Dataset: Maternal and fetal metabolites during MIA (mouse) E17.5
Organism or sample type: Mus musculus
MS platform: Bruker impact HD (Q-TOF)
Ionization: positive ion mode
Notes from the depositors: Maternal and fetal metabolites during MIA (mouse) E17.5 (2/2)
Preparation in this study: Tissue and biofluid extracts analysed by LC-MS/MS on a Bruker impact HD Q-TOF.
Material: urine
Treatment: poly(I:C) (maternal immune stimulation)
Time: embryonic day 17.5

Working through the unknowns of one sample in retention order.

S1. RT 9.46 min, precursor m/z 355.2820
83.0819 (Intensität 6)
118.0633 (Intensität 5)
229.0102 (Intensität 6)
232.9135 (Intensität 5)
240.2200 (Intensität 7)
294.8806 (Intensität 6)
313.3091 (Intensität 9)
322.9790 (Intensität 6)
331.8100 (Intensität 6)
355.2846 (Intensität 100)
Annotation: Best ion formula, uncertain: C21H39O4+. A better scan would help confirm this.

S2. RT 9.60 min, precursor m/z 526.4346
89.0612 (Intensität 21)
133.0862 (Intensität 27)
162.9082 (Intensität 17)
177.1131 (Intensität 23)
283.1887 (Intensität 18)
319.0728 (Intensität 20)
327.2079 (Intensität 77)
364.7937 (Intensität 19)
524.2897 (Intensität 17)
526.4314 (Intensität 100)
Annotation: Best ion formula, uncertain: C27H60NO8+. The call may need more than this one scan.

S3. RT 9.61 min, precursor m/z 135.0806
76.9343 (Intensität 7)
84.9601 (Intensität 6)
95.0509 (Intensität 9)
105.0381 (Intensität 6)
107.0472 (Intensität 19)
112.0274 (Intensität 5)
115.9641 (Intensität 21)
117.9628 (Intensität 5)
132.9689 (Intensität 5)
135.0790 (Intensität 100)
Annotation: Best ion formula, uncertain: C9H11O+.

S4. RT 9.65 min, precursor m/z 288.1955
77.0380 (Intensität 6) = C6H5+
91.0568 (Intensität 9)
107.0489 (Intensität 18) = C7H7O+ (loss of C11H19NO)
111.1022 (Intensität 7)
119.0847 (Intensität 100) = C9H11+ (loss of C9H15NO2)
135.0811 (Intensität 69) = C9H11O+ (loss of C9H15NO)
136.0882 (Intensität 6)
222.9653 (Intensität 6)
263.8889 (Intensität 8)
281.9506 (Intensität 6)
Annotation: Best ion formula, uncertain: C18H26NO2+.
Chance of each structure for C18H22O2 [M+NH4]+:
14% Dicumyl peroxide, CC(C)(OOC(C)(C)c1ccccc1)c1ccccc1
86% something else

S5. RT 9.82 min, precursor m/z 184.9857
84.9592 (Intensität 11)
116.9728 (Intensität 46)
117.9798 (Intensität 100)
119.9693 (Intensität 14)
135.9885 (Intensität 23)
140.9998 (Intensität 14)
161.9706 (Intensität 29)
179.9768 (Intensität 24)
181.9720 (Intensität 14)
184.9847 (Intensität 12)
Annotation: Likely inorganic or metal-containing ion.

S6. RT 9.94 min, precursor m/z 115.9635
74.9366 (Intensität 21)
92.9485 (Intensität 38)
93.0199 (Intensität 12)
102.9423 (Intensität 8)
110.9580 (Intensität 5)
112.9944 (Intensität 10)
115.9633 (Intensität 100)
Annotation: Likely inorganic or metal-containing ion.

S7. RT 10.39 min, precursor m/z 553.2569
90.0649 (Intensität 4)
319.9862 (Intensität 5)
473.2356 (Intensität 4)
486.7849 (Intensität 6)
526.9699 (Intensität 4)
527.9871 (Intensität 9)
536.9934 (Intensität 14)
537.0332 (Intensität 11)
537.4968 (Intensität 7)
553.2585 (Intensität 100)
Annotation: Best ion formula, uncertain: C34H34N4NaO2+. Another ion of the same compound would help confirm this.

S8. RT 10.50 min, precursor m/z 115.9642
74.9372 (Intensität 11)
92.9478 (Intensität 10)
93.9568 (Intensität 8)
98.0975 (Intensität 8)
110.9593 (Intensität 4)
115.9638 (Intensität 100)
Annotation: Likely inorganic or metal-containing ion. A better scan would help confirm this.

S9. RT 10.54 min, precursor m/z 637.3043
147.1193 (Intensität 9)
337.0258 (Intensität 29)
393.0901 (Intensität 15)
525.1837 (Intensität 12) = C25H35O8P2+ (loss of C8H16)
526.1822 (Intensität 8)
581.1092 (Intensität 7)
581.2428 (Intensität 62) = C29H43O8P2+ (loss of C4H8)
582.2472 (Intensität 24)
583.2460 (Intensität 10)
637.3045 (Intensität 100) = precursor
Annotation: Best ion formula, uncertain: C33H51O8P2+.
Chance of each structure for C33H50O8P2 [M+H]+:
27% CC(C)(C)c1ccc(OP2(=O)OCC3(CO2)COP(=O)(Oc2ccc(C(C)(C)C)cc2C(C)(C)C)OC3)c(C(C)(C)C)c1
73% something else

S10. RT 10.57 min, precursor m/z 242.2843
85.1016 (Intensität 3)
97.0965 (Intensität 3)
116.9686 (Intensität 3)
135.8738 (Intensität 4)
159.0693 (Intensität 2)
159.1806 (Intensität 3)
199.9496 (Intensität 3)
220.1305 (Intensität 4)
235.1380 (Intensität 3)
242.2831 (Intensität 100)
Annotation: Best ion formula, uncertain: C16H36N+.

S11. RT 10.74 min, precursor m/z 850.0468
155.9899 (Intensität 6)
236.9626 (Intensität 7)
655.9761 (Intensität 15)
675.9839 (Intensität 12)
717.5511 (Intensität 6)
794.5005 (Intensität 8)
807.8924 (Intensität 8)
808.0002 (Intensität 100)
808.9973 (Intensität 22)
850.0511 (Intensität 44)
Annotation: Losses from the precursor: C3H6 to 808.0002.

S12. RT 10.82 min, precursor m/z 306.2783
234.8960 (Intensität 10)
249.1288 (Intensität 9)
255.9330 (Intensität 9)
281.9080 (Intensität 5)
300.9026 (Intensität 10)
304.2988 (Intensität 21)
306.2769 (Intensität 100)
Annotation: Best ion formula, uncertain: C18H37NNaO+. Another ion of the same compound would help confirm this.

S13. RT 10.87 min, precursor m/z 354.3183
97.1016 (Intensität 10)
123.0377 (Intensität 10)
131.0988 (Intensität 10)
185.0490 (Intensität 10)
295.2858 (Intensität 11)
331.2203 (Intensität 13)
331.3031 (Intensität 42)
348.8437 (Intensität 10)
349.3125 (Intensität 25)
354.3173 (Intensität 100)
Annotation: By mass alone: 97.1016 C7H13+.

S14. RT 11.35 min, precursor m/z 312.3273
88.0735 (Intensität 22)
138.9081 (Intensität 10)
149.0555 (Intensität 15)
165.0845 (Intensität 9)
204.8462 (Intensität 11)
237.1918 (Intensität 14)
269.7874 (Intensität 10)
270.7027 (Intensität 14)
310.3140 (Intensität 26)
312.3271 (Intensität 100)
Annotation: Best ion formula, uncertain: C20H42NO+. A better scan would help confirm this.

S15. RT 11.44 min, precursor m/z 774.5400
197.9978 (Intensität 12)
225.1605 (Intensität 13) = C10H26O3P+
385.2745 (Intensität 100)
385.3108 (Intensität 10) = C26H41O2+
386.2832 (Intensität 32)
390.2720 (Intensität 24)
508.2826 (Intensität 29) = C27H43NO6P+
633.5427 (Intensität 12)
693.9772 (Intensität 21)
774.5490 (Intensität 88) = precursor
Annotation: Best ion formula, uncertain: C45H77NO7P+.
